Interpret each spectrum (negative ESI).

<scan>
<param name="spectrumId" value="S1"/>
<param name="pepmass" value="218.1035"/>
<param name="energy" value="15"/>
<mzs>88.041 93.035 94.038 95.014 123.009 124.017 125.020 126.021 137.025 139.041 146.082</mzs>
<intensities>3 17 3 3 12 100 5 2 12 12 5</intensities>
<assignment>"" "C6H5O-" "" "" "" "" "" "" "C7H5O3-" "C7H7O3-" "C6H12NO3-"</assignment>
</scan>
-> Likely pantothenic acid, CC(C)(CO)C(O)C(=O)NCCC(=O)O (C9H17NO5, [M-H]-). Class: Organooxygen compounds. RT 117 s.
Possible structures for C9H17NO5 [M-H]- (probability): pantothenic acid, CC(C)(CO)C(O)C(=O)NCCC(=O)O, p=73%; other, p=27%

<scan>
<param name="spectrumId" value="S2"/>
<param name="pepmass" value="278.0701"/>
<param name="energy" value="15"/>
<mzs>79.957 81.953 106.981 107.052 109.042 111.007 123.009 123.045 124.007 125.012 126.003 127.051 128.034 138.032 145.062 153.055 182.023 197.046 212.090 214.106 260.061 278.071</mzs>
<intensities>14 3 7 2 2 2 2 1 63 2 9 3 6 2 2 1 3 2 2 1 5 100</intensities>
<assignment>"" "" "C2H3O3S-" "" "" "" "" "" "C2H6NO3S-" "" "" "" "C5H6NO3-" "" "" "" "" "" "" "" "C10H14NO5S-" "C10H16NO6S- precursor"</assignment>
</scan>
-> C10H16NO6S-; most likely C10H17NO6S as [M-H]-. No structure assigned. RT 118 s.

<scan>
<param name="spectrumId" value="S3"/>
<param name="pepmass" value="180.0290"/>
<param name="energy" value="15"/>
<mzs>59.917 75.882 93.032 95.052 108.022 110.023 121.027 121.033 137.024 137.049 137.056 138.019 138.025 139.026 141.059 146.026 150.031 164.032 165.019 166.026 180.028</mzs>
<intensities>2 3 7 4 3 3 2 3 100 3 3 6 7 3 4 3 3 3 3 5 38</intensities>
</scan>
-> Neutral losses: HNCO to 137.024. Ranked ion formulas (unconfirmed): C8H6NO4- (38% of fragment height). If right, neutral C8H7NO4, [M-H]-. Assuming C8H6NO4-: peaks explained: 138.019 C6H4NO3-, 137.024 C7H5O3-. RT 120 s.

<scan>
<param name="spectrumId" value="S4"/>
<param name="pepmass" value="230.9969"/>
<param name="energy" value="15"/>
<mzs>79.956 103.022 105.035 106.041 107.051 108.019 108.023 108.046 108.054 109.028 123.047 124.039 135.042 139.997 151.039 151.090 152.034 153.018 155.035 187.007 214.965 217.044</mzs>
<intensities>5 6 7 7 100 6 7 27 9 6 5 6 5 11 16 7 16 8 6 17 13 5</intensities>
<assignment>"" "" "C7H5O-" "" "C7H7O-" "" "" "" "" "C6H5O2-" "" "" "" "" "C8H7O3-" "" "" "" "C7H7O4-" "C7H7O4S-" "" ""</assignment>
</scan>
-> C8H7O6S-; most likely C8H8O6S as [M-H]-. No structure assigned. RT 126 s.

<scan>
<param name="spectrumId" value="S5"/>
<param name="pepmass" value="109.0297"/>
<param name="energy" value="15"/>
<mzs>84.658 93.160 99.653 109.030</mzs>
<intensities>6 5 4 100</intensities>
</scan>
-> Composition C6H5O2-; not identified further. May be an in-source fragment. RT 128 s.

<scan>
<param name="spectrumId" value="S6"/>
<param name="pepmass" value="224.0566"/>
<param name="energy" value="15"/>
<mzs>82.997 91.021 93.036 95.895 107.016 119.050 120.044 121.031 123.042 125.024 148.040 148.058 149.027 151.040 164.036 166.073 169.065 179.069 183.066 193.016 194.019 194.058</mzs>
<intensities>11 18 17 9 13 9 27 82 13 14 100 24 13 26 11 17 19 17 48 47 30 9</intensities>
<assignment>"H3O5-" "" "C6H5O-" "" "" "C8H7O-" "C7H6NO-" "C7H5O2-" "" "C6H5O3-" "C8H6NO2-" "" "" "C8H7O3-" "C8H6NO3-" "" "" "" "" "" "" ""</assignment>
</scan>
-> Best ion formula, uncertain: C10H10NO5-. RT 130 s.

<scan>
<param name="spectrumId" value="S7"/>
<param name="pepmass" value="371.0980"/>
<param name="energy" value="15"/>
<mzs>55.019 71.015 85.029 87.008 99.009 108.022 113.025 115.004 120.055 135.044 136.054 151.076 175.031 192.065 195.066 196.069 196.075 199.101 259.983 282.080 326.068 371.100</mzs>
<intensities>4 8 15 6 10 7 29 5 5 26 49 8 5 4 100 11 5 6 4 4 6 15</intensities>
<assignment>"C3H3O-" "C3H3O2-" "C4H5O2-" "C3H3O3-" "C4H3O3-" "" "C5H5O3-" "C4H3O4-" "" "C8H7O2-" "" "C9H11O2-" "" "" "C10H11O4-" "" "" "" "" "" "" "C16H19O10- precursor"</assignment>
</scan>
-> C16H19O10-; most likely C16H20O10 as [M-H]-. No structure assigned. Class: Organooxygen compounds. RT 131 s.

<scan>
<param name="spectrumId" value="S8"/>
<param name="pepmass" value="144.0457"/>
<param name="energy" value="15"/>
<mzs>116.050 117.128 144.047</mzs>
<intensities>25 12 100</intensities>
<assignment>"C8H6N-" "" "C9H6NO- precursor"</assignment>
</scan>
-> Best ion formula, uncertain: C9H6NO-. This scan alone may not settle the call. RT 135 s.
Possible structures for C9H7NO [M-H]- (probability): Indole-3-carboxaldehyde, O=Cc1c[nH]c2ccccc12, p=22%; 1-isocyanatoethenylbenzene, C=C(N=C=O)c1ccccc1, p=3%; 3-Acetylbenzonitrile, CC(=O)c1cccc(C#N)c1, p=3%; other, p=72%

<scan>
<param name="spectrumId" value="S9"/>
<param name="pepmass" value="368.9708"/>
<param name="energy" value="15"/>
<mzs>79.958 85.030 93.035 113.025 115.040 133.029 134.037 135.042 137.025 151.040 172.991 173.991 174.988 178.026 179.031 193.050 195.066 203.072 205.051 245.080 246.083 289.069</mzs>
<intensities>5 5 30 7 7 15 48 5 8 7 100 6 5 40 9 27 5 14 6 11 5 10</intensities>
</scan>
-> Unassigned. RT 137 s.

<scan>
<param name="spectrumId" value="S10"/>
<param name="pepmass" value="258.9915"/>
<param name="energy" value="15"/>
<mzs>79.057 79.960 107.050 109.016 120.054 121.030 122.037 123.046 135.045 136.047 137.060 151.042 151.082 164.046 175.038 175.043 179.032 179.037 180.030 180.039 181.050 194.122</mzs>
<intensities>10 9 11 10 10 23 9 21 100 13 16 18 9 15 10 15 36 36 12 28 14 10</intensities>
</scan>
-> Best ion formula, uncertain: C9H7O7S-. Much of the strong signal is not assigned to this ion. RT 138 s.

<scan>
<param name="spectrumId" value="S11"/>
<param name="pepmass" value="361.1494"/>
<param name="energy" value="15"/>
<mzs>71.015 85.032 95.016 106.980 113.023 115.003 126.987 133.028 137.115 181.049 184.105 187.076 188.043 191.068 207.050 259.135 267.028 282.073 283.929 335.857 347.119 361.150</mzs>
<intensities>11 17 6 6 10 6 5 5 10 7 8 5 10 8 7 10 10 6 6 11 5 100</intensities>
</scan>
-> Best ion formula, uncertain: C16H25O9-. RT 141 s.

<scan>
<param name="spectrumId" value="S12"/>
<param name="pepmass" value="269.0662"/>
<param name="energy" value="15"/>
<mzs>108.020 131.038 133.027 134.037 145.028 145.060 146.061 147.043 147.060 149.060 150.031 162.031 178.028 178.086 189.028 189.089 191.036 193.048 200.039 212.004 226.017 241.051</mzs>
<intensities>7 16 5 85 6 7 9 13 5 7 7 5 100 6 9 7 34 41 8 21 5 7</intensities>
<assignment>"" "" "" "" "" "" "" "" "" "C9H9O2-" "" "" "" "" "" "" "C10H7O4-" "" "" "" "" ""</assignment>
</scan>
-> Best ion formula, uncertain: C12H13O7-. RT 142 s.

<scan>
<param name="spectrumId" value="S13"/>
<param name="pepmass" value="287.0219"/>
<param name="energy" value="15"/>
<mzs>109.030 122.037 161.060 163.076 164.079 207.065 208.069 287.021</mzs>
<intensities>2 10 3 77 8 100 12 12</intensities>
<assignment>"" "" "" "C10H11O2-" "" "C11H11O4-" "" "C11H11O7S- precursor"</assignment>
</scan>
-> C11H11O7S-; most likely C11H12O7S as [M-H]-. No structure assigned. RT 148 s.
Possible structures for C11H12O7S [M-H]- (probability): O=C1CCC(Cc2ccc(O)c(OS(=O)(=O)O)c2)O1, p=6%; O=C1CCC(Cc2ccc(OS(=O)(=O)O)c(O)c2)O1, p=5%; other, p=89%

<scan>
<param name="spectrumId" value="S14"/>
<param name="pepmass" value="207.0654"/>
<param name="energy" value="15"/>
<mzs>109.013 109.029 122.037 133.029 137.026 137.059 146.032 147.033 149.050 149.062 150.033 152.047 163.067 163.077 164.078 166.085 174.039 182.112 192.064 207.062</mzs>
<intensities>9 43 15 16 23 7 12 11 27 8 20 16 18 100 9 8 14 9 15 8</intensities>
<assignment>"" "C6H5O2-" "" "C8H5O2-" "" "" "" "" "" "C9H9O2-" "" "" "" "C10H11O2-" "" "" "" "" "" ""</assignment>
</scan>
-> Best ion formula, uncertain: C11H11O4-. May be an in-source fragment. RT 150 s.

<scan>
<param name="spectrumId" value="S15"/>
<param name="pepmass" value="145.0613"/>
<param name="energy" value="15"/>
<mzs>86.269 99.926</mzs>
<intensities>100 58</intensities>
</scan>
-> Composition C5H9N2O3-; not identified further. This scan alone may not settle the call. Much of the strong signal is not assigned to this ion. RT 153 s.

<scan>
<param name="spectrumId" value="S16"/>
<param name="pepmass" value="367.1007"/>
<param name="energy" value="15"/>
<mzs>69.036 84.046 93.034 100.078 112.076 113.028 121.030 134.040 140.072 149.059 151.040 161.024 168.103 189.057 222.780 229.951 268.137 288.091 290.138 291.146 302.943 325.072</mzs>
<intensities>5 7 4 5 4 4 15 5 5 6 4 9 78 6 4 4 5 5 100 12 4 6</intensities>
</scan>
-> Composition C17H19O9-; not identified further. This scan alone may not settle the call. Much of the strong signal is not assigned to this ion. RT 155 s.

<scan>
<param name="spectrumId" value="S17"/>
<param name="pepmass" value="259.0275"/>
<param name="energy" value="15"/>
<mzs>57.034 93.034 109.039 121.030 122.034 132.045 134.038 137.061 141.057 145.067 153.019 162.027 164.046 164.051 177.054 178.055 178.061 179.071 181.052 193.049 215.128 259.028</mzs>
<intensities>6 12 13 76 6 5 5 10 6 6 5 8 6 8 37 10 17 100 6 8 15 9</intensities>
<assignment>"C3H5O-" "C6H5O-" "" "C7H5O2-" "" "" "" "C8H9O2-" "C7H9O3-" "" "C7H5O4-" "" "" "" "C10H9O3-" "" "" "C10H11O3-" "C9H9O4-" "" "" "C10H11O6S- precursor"</assignment>
</scan>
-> Best ion formula, uncertain: C10H11O6S-. RT 157 s.

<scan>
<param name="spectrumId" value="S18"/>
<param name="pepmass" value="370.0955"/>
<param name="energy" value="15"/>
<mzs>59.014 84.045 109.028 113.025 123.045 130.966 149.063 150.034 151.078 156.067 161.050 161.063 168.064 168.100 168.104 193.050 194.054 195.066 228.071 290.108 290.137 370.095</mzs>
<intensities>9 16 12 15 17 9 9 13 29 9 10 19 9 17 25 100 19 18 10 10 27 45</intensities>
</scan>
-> Neutral losses: SO3 to 290.137. RT 158 s.

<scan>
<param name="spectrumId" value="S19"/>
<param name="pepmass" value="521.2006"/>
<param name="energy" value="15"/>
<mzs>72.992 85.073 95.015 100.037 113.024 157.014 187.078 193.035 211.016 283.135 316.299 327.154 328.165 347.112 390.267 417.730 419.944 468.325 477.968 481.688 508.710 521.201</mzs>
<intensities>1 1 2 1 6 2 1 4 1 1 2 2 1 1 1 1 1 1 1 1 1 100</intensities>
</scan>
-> Best ion formula, uncertain: C26H33O11-. This scan alone may not settle the call. RT 160 s.

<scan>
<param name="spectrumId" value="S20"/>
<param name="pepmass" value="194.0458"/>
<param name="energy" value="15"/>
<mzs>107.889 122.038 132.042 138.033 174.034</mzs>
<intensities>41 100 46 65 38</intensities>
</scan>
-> C9H8NO4-; most likely C9H9NO4 as [M-H]-. No structure assigned. RT 163 s.
Possible structures for C9H9NO4 [M-H]- (probability): 3-(2-nitrophenyl)propanoic acid, O=C(O)CCc1ccccc1[N+](=O)[O-], p=18%; 3-(3-nitrophenyl)propanoic acid, O=C(O)CCc1cccc([N+](=O)[O-])c1, p=8%; O=C(O)c1cc2c(o1)CCCC2=NO, p=4%; other, p=70%

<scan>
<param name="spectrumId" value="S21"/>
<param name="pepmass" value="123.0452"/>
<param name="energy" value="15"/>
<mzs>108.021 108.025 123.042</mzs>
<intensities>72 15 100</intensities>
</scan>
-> C7H7O2-; most likely C7H8O2 as [M-H]-. No structure assigned. This scan alone may not settle the call. RT 165 s.
Possible structures for C7H8O2 [M-H]- (probability): 4-Methylcatechol, Cc1ccc(O)c(O)c1, p=47%; Methylhydroquinone, Cc1cc(O)ccc1O, p=5%; other, p=48%

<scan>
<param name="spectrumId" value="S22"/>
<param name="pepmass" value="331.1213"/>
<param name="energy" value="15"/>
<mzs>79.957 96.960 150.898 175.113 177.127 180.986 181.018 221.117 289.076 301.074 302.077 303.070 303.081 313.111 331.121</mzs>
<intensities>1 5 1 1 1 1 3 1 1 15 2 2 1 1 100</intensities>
<assignment>"" "HO4S-" "" "" "C12H17O-" "" "C5H9O5S-" "C13H17O3-" "C12H17O6S-" "C13H17O6S-" "" "" "" "" "C15H23O6S- precursor"</assignment>
</scan>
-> Best ion formula, uncertain: C15H23O6S-. RT 168 s.

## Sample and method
Mass spectrometer: Waters SYNAPT G2-S
